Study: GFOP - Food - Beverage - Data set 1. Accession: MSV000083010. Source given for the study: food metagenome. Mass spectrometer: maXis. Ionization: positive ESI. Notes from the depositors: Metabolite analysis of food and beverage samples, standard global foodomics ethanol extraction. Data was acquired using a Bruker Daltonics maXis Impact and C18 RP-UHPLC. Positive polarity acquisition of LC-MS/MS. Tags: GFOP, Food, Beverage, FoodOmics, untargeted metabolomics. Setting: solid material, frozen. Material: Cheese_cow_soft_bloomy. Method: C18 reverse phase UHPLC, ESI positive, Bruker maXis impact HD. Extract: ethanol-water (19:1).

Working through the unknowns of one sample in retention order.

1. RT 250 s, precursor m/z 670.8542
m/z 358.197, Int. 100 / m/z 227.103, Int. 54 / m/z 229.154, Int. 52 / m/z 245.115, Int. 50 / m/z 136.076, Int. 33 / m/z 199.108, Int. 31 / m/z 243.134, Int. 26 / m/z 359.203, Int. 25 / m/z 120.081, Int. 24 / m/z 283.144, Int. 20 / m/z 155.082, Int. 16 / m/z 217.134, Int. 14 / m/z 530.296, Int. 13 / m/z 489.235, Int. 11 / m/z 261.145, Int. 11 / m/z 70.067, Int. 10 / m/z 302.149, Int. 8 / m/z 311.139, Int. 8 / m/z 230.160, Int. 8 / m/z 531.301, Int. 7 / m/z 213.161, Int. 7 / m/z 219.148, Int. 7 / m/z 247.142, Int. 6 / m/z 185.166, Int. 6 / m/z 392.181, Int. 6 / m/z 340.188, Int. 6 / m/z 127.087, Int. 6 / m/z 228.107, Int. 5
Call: By mass alone: 136.076 C8H10NO+, 127.087 C6H11N2O+, 120.081 C8H10N+.

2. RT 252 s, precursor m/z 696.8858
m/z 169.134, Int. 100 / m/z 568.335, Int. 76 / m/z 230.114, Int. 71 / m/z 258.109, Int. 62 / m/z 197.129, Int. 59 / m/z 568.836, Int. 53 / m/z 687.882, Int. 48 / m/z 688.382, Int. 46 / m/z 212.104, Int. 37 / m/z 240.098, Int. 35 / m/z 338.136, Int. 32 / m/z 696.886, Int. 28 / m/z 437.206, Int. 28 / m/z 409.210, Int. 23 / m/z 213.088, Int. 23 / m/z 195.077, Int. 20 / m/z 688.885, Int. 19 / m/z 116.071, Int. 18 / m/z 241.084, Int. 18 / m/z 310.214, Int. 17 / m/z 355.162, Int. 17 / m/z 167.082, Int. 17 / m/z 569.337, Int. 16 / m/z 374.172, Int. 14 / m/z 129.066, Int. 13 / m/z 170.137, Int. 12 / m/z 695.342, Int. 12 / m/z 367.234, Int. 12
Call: By mass alone: 169.134 C9H17N2O+, 129.066 C5H9N2O2+, 116.071 C5H10NO2+.

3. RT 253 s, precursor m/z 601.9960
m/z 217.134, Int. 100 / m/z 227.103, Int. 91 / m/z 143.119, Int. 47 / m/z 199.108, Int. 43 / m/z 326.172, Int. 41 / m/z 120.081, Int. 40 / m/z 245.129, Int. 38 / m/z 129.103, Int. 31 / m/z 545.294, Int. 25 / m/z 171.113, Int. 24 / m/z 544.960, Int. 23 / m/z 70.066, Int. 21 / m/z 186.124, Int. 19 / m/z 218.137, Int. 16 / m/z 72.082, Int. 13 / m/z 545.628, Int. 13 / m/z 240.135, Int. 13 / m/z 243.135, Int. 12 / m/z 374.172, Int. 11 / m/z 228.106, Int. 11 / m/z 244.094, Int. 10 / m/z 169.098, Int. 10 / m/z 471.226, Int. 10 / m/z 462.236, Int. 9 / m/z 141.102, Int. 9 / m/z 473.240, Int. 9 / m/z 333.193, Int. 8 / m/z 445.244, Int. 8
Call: By mass alone: 143.119 C7H15N2O+, 141.102 C7H13N2O+, 129.103 C6H13N2O+, 120.081 C8H10N+, 72.082 C4H10N+.

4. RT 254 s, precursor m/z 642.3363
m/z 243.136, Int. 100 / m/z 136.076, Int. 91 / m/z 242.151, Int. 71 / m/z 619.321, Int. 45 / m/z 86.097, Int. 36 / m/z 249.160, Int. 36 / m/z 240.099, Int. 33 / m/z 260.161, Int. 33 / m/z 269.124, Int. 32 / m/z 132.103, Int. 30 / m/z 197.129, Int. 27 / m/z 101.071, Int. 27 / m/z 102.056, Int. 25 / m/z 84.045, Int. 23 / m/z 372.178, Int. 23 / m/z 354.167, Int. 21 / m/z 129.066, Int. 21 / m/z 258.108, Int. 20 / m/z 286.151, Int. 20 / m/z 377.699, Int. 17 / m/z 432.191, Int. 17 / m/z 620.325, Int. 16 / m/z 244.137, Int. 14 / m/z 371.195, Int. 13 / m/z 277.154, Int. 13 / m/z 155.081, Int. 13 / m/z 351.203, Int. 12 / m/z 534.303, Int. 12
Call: By mass alone: 136.076 C8H10NO+, 132.103 C6H14NO2+, 129.066 C5H9N2O2+, 101.071 C4H9N2O+, 86.097 C5H12N+, 84.045 C4H6NO+.

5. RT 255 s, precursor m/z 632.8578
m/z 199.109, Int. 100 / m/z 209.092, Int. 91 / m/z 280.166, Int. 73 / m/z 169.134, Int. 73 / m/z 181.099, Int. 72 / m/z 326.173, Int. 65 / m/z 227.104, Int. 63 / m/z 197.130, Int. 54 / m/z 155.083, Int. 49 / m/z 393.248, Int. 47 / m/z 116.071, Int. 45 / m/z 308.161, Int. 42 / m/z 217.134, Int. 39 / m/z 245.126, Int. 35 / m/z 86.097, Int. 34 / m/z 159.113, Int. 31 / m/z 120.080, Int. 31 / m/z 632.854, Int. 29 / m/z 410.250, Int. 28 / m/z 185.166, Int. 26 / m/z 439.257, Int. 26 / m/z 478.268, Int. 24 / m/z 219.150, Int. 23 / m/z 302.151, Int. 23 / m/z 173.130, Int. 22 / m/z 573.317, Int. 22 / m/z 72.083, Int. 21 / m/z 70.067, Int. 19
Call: By mass alone: 169.134 C9H17N2O+, 116.071 C5H10NO2+, 86.097 C5H12N+.

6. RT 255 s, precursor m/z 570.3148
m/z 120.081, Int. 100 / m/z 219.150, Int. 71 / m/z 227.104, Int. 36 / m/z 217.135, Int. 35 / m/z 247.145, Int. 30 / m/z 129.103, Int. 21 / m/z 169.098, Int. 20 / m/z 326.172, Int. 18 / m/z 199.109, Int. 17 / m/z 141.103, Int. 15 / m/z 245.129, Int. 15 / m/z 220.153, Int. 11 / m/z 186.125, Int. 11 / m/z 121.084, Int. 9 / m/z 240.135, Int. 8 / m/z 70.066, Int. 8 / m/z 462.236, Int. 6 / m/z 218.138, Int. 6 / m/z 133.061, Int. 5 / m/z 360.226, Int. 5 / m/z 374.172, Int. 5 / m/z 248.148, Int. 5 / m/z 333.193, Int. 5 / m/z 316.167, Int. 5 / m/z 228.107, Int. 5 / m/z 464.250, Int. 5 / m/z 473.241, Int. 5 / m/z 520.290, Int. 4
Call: By mass alone: 141.103 C7H13N2O+, 129.103 C6H13N2O+, 120.081 C8H10N+.

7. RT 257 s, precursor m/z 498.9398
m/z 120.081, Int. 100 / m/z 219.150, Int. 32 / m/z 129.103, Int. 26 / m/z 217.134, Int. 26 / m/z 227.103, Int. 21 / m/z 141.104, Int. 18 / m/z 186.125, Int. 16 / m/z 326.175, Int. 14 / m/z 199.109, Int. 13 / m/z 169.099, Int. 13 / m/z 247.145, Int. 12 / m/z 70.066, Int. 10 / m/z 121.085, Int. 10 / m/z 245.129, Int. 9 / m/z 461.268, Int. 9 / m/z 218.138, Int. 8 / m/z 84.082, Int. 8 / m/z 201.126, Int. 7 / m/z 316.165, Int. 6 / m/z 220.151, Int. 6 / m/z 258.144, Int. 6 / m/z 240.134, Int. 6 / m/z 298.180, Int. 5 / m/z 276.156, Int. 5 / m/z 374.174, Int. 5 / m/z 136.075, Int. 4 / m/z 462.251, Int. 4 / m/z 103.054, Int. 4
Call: By mass alone: 129.103 C6H13N2O+, 120.081 C8H10N+, 70.066 C4H8N+.

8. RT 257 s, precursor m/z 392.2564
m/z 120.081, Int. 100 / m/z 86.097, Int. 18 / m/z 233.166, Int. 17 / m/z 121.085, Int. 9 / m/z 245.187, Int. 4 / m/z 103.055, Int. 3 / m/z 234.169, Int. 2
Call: Tentatively Phe-Leu-Ile, CCC(C)C(NC(=O)C(CC(C)C)NC(=O)C(N)Cc1ccccc1)C(=O)O or a related isomer (C21H33N3O4, [M+H]+). Class: Polypeptides.
Annotated peaks: 86.097 = C5H12N+ | 120.081 = C8H10N+ | 233.166 = C14H21N2O+ | 245.187 = C12H25N2O3+
